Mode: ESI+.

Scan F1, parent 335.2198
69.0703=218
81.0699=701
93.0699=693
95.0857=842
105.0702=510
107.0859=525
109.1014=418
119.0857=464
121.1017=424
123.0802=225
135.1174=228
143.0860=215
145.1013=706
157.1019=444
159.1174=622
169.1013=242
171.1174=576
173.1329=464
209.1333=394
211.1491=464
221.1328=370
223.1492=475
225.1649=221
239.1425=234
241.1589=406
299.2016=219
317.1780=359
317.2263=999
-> Best ion formula, uncertain: C20H31O4+. A better scan would help confirm this. tR 4.9 min.
Fragment ions: m/z 69.0703 C5H9+; m/z 81.0699 C6H9+; m/z 93.0699 C7H9+; m/z 95.0857 C7H11+; m/z 105.0702 C8H9+; m/z 107.0859 C8H11+; m/z 109.1014 C8H13+; m/z 119.0857 C9H11+; m/z 121.1017 C9H13+; m/z 123.0802 C8H11O+; m/z 135.1174 C10H15+; m/z 143.0860 C11H11+; m/z 145.1013 C11H13+; m/z 157.1019 C12H13+; m/z 159.1174 C12H15+; m/z 169.1013 C13H13+; m/z 171.1174 C13H15+; m/z 173.1329 C13H17+; m/z 221.1328 C17H17+; m/z 239.1425 C17H19O+ loss of C3H12O3; m/z 241.1589 C17H21O+ loss of C3H10O3; m/z 299.2016 C20H27O2+ loss of 2 H2O

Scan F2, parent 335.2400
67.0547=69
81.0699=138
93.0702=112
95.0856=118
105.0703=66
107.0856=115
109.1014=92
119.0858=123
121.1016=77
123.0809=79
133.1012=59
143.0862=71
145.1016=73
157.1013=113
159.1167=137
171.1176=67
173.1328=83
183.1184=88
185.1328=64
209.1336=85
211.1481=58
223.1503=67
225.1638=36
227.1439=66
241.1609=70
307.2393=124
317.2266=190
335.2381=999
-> Low-mass fragments fit 173.1328 C13H17+, 159.1167 C12H15+, 145.1016 C11H13+, 133.1012 C10H13+, 123.0809 C8H11O+, 121.1016 C9H13+, 119.0858 C9H11+, 109.1014 C8H13+, 107.0856 C8H11+, 105.0703 C8H9+, 95.0856 C7H11+, 93.0702 C7H9+, 81.0699 C6H9+, 67.0547 C5H7+. tR 4.9 min.

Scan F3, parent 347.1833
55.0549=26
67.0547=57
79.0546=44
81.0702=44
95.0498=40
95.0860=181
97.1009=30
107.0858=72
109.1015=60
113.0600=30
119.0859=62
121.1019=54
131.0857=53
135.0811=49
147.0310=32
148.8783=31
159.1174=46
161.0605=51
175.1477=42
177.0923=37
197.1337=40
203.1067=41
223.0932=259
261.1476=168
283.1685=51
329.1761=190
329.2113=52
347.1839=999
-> Ion C18H28NaO5+, likely [M+Na]+ of C18H28O5; structure open. A better scan would help confirm this. tR 4.9 min.
Fragment ions: m/z 55.0549 C4H7+; m/z 67.0547 C5H7+; m/z 79.0546 C6H7+; m/z 81.0702 C6H9+; m/z 95.0498 C6H7O+; m/z 95.0860 C7H11+; m/z 97.1009 C7H13+; m/z 107.0858 C8H11+; m/z 109.1015 C8H13+; m/z 113.0600 C6H9O2+; m/z 119.0859 C9H11+; m/z 121.1019 C9H13+; m/z 131.0857 C10H11+; m/z 135.0811 C9H11O+; m/z 159.1174 C12H15+; m/z 161.0605 C10H9O2+; m/z 175.1477 C13H19+; m/z 203.1067 C13H15O2+; m/z 223.0932 C10H16NaO4+; m/z 261.1476 C16H21O3+ loss of C2H7NaO2; m/z 347.1839 precursor

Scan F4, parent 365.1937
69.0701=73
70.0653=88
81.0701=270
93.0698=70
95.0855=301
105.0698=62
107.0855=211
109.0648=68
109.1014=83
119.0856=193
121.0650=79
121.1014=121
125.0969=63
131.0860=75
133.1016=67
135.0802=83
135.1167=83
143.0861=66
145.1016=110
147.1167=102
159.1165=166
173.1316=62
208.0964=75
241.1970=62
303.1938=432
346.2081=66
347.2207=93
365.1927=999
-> Low-mass fragments fit 159.1165 C12H15+, 147.1167 C11H15+, 145.1016 C11H13+, 143.0861 C11H11+, 135.1167 C10H15+, 135.0802 C9H11O+, 133.1016 C10H13+, 131.0860 C10H11+, 121.1014 C9H13+, 121.0650 C8H9O+, 119.0856 C9H11+, 109.1014 C8H13+, 109.0648 C7H9O+, 107.0855 C8H11+, 105.0698 C8H9+, 95.0855 C7H11+, 93.0698 C7H9+, 81.0701 C6H9+, 70.0653 C4H8N+, 69.0701 C5H9+. tR 4.7 min.

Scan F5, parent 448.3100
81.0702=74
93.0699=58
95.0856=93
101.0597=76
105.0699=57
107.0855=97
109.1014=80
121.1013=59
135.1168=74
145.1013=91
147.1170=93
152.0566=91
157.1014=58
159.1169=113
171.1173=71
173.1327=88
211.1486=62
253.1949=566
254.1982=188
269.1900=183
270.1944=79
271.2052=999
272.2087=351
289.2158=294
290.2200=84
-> Low-mass fragments fit 173.1327 C13H17+, 171.1173 C13H15+, 159.1169 C12H15+, 157.1014 C12H13+, 147.1170 C11H15+, 145.1013 C11H13+, 135.1168 C10H15+, 121.1013 C9H13+, 109.1014 C8H13+, 107.0855 C8H11+, 105.0699 C8H9+, 101.0597 C5H9O2+, 95.0856 C7H11+, 93.0699 C7H9+, 81.0702 C6H9+. tR 4.9 min.

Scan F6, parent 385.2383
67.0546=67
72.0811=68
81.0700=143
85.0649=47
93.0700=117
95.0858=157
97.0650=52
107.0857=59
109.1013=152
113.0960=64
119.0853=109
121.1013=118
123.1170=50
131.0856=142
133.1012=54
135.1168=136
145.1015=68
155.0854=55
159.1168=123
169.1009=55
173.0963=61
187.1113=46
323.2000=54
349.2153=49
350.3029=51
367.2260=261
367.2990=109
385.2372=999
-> Best ion formula, uncertain: C24H33O4+. tR 4.9 min.
Fragment ions: m/z 67.0546 C5H7+; m/z 81.0700 C6H9+; m/z 85.0649 C5H9O+; m/z 93.0700 C7H9+; m/z 95.0858 C7H11+; m/z 97.0650 C6H9O+; m/z 107.0857 C8H11+; m/z 109.1013 C8H13+; m/z 113.0960 C7H13O+; m/z 119.0853 C9H11+; m/z 121.1013 C9H13+; m/z 123.1170 C9H15+; m/z 131.0856 C10H11+; m/z 133.1012 C10H13+; m/z 135.1168 C10H15+; m/z 145.1015 C11H13+; m/z 155.0854 C12H11+; m/z 159.1168 C12H15+; m/z 169.1009 C13H13+; m/z 173.0963 C12H13O+; m/z 187.1113 C13H15O+; m/z 323.2000 C22H27O2+ loss of C2H6O2; m/z 349.2153 C24H29O2+ loss of 2 H2O; m/z 367.2260 C24H31O3+ loss of H2O; m/z 385.2372 precursor

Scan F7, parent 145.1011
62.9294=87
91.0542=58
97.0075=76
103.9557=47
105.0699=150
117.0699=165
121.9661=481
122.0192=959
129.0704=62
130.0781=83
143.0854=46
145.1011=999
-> The ion is C11H13+. A better scan would help confirm this. Much of the strong signal is not assigned to this ion. tR 4.8 min.

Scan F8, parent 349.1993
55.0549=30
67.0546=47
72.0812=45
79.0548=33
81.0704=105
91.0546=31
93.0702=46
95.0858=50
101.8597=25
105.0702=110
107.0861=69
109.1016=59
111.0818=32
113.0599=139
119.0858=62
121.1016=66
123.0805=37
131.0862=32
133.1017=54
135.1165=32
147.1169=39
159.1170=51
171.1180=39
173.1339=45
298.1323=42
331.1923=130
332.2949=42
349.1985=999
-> Low-mass fragments fit 159.1170 C12H15+, 147.1169 C11H15+, 135.1165 C10H15+, 133.1017 C10H13+, 123.0805 C8H11O+, 121.1016 C9H13+, 119.0858 C9H11+, 113.0599 C6H9O2+, 109.1016 C8H13+, 107.0861 C8H11+, 105.0702 C8H9+, 95.0858 C7H11+, 93.0702 C7H9+, 91.0546 C7H7+, 81.0704 C6H9+, 79.0548 C6H7+, 72.0812 C4H10N+, 67.0546 C5H7+, 55.0549 C4H7+. tR 4.9 min.

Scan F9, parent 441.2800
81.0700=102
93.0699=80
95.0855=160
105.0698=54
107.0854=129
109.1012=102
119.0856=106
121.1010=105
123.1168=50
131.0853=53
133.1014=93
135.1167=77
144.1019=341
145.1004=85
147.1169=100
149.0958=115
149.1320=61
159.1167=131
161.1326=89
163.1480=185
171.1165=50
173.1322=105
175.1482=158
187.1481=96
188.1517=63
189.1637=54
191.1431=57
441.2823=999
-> Best ion formula, uncertain: C20H43NO7P+. What was isolated is the M+1 isotope of that ion. tR 5.0 min.

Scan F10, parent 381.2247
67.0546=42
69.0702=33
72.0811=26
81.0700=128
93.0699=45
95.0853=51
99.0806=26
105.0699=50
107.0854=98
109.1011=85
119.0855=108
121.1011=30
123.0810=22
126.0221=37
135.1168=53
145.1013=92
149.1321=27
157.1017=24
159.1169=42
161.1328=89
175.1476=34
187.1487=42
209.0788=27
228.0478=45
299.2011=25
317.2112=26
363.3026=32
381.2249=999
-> Low-mass fragments fit 161.1328 C12H17+, 159.1169 C12H15+, 157.1017 C12H13+, 149.1321 C11H17+, 145.1013 C11H13+, 135.1168 C10H15+, 123.0810 C8H11O+, 121.1011 C9H13+, 119.0855 C9H11+, 109.1011 C8H13+, 107.0854 C8H11+, 105.0699 C8H9+, 99.0806 C6H11O+, 95.0853 C7H11+, 93.0699 C7H9+, 81.0700 C6H9+, 72.0811 C4H10N+, 69.0702 C5H9+, 67.0546 C5H7+. tR 4.8 min.

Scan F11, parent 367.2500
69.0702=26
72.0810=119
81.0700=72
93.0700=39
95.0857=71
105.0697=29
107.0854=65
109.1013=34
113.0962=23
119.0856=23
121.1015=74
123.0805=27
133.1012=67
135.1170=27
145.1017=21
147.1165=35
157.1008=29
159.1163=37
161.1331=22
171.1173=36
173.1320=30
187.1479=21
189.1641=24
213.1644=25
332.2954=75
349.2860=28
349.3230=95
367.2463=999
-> Low-mass fragments fit 173.1320 C13H17+, 159.1163 C12H15+, 157.1008 C12H13+, 147.1165 C11H15+, 145.1017 C11H13+, 135.1170 C10H15+, 133.1012 C10H13+, 123.0805 C8H11O+, 121.1015 C9H13+, 119.0856 C9H11+, 113.0962 C7H13O+, 109.1013 C8H13+, 107.0854 C8H11+, 105.0697 C8H9+, 95.0857 C7H11+, 93.0700 C7H9+, 81.0700 C6H9+, 72.0810 C4H10N+, 69.0702 C5H9+. tR 4.9 min.

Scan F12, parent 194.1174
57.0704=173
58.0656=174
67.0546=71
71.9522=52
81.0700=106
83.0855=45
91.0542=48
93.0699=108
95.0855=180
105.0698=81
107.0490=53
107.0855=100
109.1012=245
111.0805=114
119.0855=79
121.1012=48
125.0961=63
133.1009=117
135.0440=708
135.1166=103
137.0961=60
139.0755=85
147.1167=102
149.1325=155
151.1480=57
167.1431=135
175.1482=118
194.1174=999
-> Ion C11H16NO2+, likely [M]+ of C11H16NO2; structure open. tR 4.8 min.
Ranked candidates for C11H16NO2 [M]+: (4-carboxyphenyl)methyl-trimethylazanium, C[N+](C)(C)Cc1ccc(C(=O)O)cc1, p=0.46; other, p=0.54
Fragment ions: m/z 57.0704 C4H9+; m/z 58.0656 C3H8N+; m/z 67.0546 C5H7+; m/z 81.0700 C6H9+; m/z 83.0855 C6H11+; m/z 91.0542 C7H7+; m/z 93.0699 C7H9+; m/z 95.0855 C7H11+ loss of C4H5NO2; m/z 105.0698 C8H9+ loss of C3H7NO2; m/z 107.0490 C7H7O+ loss of C4H9NO; m/z 107.0855 C8H11+ loss of C3H5NO2; m/z 109.1012 C8H13+ loss of C3H3NO2; m/z 111.0805 C7H11O+ loss of C4H5NO; m/z 119.0855 C9H11+ loss of C2H5NO2; m/z 121.1012 C9H13+ loss of C2H3NO2; m/z 125.0961 C8H13O+ loss of C3H3NO; m/z 133.1009 C10H13+ loss of CH3NO2; m/z 135.0440 C8H7O2+ loss of C3H9N; m/z 135.1166 C10H15+ loss of CHNO2; m/z 137.0961 C9H13O+ loss of C2H3NO; m/z 139.0755 C8H11O2+ loss of C3H5N; m/z 194.1174 precursor

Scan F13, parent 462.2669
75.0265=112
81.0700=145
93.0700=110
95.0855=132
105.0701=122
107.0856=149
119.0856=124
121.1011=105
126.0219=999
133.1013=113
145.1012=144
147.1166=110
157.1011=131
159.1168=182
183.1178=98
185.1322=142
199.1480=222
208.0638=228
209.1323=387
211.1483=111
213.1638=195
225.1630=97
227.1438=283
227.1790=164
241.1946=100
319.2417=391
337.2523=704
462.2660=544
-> Best ion formula, uncertain: C26H40NO4S+. tR 4.8 min.
Fragment ions: m/z 75.0265 C3H7S+; m/z 81.0700 C6H9+; m/z 93.0700 C7H9+; m/z 95.0855 C7H11+; m/z 105.0701 C8H9+; m/z 107.0856 C8H11+; m/z 119.0856 C9H11+; m/z 121.1011 C9H13+; m/z 126.0219 C2H8NO3S+; m/z 133.1013 C10H13+; m/z 145.1012 C11H13+; m/z 147.1166 C11H15+; m/z 157.1011 C12H13+; m/z 159.1168 C12H15+; m/z 185.1322 C14H17+; m/z 199.1480 C15H19+; m/z 208.0638 C7H14NO4S+; m/z 209.1323 C16H17+; m/z 211.1483 C16H19+; m/z 213.1638 C16H21+; m/z 225.1630 C17H21+; m/z 227.1438 C16H19O+; m/z 227.1790 C17H23+; m/z 241.1946 C18H25+; m/z 319.2417 C24H31+; m/z 337.2523 C24H33O+; m/z 462.2660 precursor

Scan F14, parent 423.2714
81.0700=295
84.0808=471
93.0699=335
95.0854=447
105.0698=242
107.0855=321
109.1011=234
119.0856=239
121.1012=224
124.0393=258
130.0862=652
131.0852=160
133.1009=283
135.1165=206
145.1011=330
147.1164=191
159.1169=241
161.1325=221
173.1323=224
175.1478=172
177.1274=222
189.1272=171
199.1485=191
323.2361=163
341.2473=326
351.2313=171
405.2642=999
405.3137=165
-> Low-mass fragments fit 173.1323 C13H17+, 161.1325 C12H17+, 159.1169 C12H15+, 147.1164 C11H15+, 145.1011 C11H13+, 135.1165 C10H15+, 133.1009 C10H13+, 131.0852 C10H11+, 130.0862 C6H12NO2+, 124.0393 C6H6NO2+, 121.1012 C9H13+, 119.0856 C9H11+, 109.1011 C8H13+, 107.0855 C8H11+, 105.0698 C8H9+, 95.0854 C7H11+, 93.0699 C7H9+, 84.0808 C5H10N+, 81.0700 C6H9+. tR 4.9 min.

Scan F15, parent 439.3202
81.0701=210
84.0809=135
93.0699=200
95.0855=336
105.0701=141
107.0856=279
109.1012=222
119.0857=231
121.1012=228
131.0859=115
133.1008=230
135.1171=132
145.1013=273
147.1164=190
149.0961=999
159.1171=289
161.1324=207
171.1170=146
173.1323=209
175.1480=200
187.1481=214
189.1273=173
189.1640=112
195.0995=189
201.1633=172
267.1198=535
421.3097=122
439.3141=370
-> Losses from the precursor: H2O to 421.3097. Low-mass fragments fit 173.1323 C13H17+, 171.1170 C13H15+, 161.1324 C12H17+, 159.1171 C12H15+, 149.0961 C10H13O+, 147.1164 C11H15+, 145.1013 C11H13+, 135.1171 C10H15+, 133.1008 C10H13+, 131.0859 C10H11+, 121.1012 C9H13+, 119.0857 C9H11+, 109.1012 C8H13+, 107.0856 C8H11+, 105.0701 C8H9+, 95.0855 C7H11+, 93.0699 C7H9+, 84.0809 C5H10N+, 81.0701 C6H9+. tR 4.9 min.

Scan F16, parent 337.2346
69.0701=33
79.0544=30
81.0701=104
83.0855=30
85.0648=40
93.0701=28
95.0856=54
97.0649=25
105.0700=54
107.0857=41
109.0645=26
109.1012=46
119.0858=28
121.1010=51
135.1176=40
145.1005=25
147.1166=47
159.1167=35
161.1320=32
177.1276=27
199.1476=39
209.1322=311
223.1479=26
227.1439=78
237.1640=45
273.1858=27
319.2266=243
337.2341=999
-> Ion C18H34NaO4+, likely [M+Na]+ of C18H34O4; structure open. tR 4.9 min.

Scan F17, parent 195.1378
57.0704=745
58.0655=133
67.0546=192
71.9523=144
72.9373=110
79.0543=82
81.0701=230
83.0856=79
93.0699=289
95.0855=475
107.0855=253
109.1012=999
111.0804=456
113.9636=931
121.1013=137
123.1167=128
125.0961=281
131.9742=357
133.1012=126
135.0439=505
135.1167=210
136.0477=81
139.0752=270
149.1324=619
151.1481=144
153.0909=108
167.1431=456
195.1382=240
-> Ion C12H19O2+, likely [M+H]+ of C12H18O2; structure open. tR 4.8 min.
Fragment ions: m/z 57.0704 C4H9+; m/z 67.0546 C5H7+; m/z 79.0543 C6H7+; m/z 81.0701 C6H9+; m/z 83.0856 C6H11+; m/z 93.0699 C7H9+; m/z 95.0855 C7H11+; m/z 107.0855 C8H11+ loss of C4H8O2; m/z 109.1012 C8H13+ loss of C4H6O2; m/z 111.0804 C7H11O+ loss of C5H8O; m/z 121.1013 C9H13+ loss of C3H6O2; m/z 123.1167 C9H15+ loss of C3H4O2; m/z 125.0961 C8H13O+ loss of C4H6O; m/z 133.1012 C10H13+ loss of C2H6O2; m/z 135.1167 C10H15+ loss of C2H4O2; m/z 139.0752 C8H11O2+ loss of C4H8; m/z 149.1324 C11H17+ loss of CH2O2; m/z 151.1481 C11H19+ loss of CO2; m/z 153.0909 C9H13O2+ loss of C3H6; m/z 167.1431 C11H19O+ loss of CO; m/z 195.1382 precursor

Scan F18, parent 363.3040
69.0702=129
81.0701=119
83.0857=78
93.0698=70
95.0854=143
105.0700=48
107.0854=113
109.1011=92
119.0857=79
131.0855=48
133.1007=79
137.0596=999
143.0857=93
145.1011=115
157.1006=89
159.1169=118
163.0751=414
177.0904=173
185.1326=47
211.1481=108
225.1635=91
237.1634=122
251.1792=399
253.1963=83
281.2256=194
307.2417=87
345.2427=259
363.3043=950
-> Low-mass fragments fit 159.1169 C12H15+, 157.1006 C12H13+, 145.1011 C11H13+, 143.0857 C11H11+, 133.1007 C10H13+, 119.0857 C9H11+, 109.1011 C8H13+, 107.0854 C8H11+, 95.0854 C7H11+, 93.0698 C7H9+, 83.0857 C6H11+, 81.0701 C6H9+, 69.0702 C5H9+. tR 4.9 min.

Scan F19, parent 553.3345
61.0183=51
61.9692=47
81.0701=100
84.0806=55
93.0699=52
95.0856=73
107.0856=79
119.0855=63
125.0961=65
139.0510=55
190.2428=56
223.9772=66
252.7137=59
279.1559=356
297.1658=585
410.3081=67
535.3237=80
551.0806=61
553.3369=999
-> Best ion formula, uncertain: C28H50NaO9+. tR 4.8 min.

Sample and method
Species: Mus musculus
Mass spectrometer: Q Exactive
Study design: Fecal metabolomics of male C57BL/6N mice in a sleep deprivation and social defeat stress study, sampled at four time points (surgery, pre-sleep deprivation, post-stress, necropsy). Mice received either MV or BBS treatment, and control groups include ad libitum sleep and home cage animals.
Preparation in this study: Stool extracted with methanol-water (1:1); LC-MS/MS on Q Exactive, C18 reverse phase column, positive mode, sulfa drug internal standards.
Treatment: MV
Extract: methanol-water (1:1)
Material: stool
Sleep: sleep deprivation
Time: pre sleep deprivation
Method: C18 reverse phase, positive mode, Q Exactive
Strain: C57BL/6N
Latitude and longitude as deposited: 42.06 N, 87.67 W
Data set: ONR Primary - Stool
Accession: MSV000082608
